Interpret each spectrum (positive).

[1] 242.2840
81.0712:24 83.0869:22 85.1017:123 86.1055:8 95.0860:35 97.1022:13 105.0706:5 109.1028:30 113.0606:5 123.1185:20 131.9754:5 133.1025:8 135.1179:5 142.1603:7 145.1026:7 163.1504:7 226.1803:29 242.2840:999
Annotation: Tentative composition C16H36N+. A better scan would help confirm this. tR 322 s.

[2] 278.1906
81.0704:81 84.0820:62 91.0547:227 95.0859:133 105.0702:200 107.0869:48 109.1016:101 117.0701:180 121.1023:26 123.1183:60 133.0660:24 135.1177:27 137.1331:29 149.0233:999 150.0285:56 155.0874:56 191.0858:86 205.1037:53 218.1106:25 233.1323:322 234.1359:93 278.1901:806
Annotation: Ion formula C20H24N+; adduct and structure open. Likely class: Dibenzocycloheptenes. tR 309 s.
Fragment ions: m/z 81.0704 C6H9+; m/z 91.0547 C7H7+; m/z 95.0859 C7H11+; m/z 105.0702 C8H9+; m/z 109.1016 C8H13+; m/z 117.0701 C9H9+; m/z 191.0858 C15H11+ (C5H13N lost); m/z 233.1323 C18H17+ (C2H7N lost); m/z 278.1901 C20H24N+ precursor

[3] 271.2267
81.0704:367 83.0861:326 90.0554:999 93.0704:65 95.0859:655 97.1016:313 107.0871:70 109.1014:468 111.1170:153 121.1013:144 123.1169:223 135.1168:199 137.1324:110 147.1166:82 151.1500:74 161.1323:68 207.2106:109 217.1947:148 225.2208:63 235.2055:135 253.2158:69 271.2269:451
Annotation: Likely formula C16H30O3 ([M+H]+, ion C16H31O3+). tR 314 s.
Fragment ions: m/z 81.0704 C6H9+; m/z 83.0861 C6H11+; m/z 93.0704 C7H9+; m/z 95.0859 C7H11+; m/z 97.1016 C7H13+; m/z 109.1014 C8H13+; m/z 111.1170 C8H15+; m/z 121.1013 C9H13+; m/z 135.1168 C10H15+; m/z 137.1324 C10H17+; m/z 147.1166 C11H15+; m/z 207.2106 C15H27+ (CH2O2 + H2O lost); m/z 217.1947 C16H25+ (3 H2O lost); m/z 225.2208 C15H29O+ (CH2O2 lost); m/z 235.2055 C16H27O+ (2 H2O lost); m/z 253.2158 C16H29O2+ (H2O lost); m/z 271.2269 C16H31O3+ precursor

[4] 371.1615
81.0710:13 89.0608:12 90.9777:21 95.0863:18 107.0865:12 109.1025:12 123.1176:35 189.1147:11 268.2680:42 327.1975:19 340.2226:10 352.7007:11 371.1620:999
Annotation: By mass alone: 95.0863 C7H11+. No formula scored well. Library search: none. tR 312 s.

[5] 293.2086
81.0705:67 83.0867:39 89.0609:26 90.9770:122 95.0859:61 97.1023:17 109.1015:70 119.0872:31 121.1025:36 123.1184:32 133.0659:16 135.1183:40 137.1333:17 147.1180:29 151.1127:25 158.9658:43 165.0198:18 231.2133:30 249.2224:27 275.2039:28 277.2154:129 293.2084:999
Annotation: Tentative composition C16H30NaO3+. Another ion of the same compound would help confirm this. tR 315 s.

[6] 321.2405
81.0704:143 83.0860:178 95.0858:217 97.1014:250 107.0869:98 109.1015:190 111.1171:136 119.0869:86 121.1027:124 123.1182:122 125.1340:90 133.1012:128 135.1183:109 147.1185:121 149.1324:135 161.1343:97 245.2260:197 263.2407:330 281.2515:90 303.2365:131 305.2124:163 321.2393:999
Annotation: Ion formula C18H34NaO3+; adduct and structure open. Another ion of the same compound would help confirm this. tR 319 s.

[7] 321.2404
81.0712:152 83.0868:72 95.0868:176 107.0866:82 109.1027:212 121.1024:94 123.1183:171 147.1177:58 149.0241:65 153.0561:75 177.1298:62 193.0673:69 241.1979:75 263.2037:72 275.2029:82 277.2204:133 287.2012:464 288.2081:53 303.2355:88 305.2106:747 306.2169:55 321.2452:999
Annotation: No formula scored well. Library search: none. tR 310 s.

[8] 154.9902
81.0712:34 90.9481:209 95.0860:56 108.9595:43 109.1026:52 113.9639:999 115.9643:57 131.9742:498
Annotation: Likely iron adduct ion: FeC4H7N2O+. tR 319 s.

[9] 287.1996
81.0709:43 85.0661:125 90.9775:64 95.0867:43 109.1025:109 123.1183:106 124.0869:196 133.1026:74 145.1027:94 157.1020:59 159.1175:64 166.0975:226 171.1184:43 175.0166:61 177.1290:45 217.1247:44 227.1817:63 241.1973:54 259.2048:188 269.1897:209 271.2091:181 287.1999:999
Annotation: Tentative composition C19H27O2+. Another ion of the same compound would help confirm this. tR 312 s.

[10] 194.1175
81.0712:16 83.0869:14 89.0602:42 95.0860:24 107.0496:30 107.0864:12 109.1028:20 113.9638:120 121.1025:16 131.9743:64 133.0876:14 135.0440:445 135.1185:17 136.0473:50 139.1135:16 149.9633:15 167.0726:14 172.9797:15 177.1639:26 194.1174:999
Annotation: Ion formula C11H16NO2+; adduct and structure open. A better scan would help confirm this. tR 310 s.
Fragment ions: m/z 95.0860 C7H11+ (C4H5NO2 lost); m/z 107.0496 C7H7O+ (C4H9NO lost); m/z 135.0440 C8H7O2+ (C3H9N lost); m/z 194.1174 C11H16NO2+ precursor

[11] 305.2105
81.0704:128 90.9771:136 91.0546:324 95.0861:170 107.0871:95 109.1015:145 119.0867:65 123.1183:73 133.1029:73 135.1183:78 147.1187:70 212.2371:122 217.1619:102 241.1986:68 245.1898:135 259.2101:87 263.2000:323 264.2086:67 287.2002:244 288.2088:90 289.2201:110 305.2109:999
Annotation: Ion formula C19H29O3+; adduct and structure open. tR 317 s.

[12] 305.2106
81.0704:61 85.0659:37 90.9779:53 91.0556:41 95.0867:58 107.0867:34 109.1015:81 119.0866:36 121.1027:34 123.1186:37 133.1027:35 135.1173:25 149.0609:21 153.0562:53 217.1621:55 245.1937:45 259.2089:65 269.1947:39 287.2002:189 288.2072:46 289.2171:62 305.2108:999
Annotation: Ion formula C19H29O3+; adduct and structure open. tR 311 s.

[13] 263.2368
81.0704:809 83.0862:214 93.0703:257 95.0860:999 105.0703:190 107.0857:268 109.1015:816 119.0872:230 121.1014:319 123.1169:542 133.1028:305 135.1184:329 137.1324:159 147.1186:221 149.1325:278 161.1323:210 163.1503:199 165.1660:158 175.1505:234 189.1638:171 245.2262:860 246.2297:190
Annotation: Mass differences fit H2O to 245.2262. Tentative formulas, best first: C18H31O+ (score 0.97, explains 71%). If C18H31O+: assigned ions: 245.2262 C18H29+, 189.1638 C14H21+, 161.1323 C12H17+, 149.1325 C11H17+, 137.1324 C10H17+, 121.1014 C9H13+, 109.1015 C8H13+, 107.0857 C8H11+, 105.0703 C8H9+, 95.0860 C7H11+, 93.0703 C7H9+, 83.0862 C6H11+, 81.0704 C6H9+. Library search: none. tR 319 s.

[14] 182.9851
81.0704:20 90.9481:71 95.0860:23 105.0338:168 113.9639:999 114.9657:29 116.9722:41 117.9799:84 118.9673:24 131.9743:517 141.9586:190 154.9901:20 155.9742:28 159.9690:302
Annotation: Likely inorganic or metal-containing ion. tR 325 s.

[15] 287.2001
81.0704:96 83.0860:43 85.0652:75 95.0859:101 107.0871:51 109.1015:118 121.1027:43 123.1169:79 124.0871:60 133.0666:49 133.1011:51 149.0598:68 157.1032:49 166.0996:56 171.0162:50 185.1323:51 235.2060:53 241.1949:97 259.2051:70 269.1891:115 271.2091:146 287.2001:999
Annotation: Ion formula C19H27O2+; adduct and structure open. Another ion of the same compound would help confirm this. tR 322 s.

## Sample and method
Organism or sample type: Homo sapiens
Acquired on: Q Exactive
Preparation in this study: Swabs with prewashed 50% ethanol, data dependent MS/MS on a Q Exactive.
Material: skin or object surface swab
Extract: 50% ethanol swab
Dataset: MS Group 4 Person 4.1 through 4.4
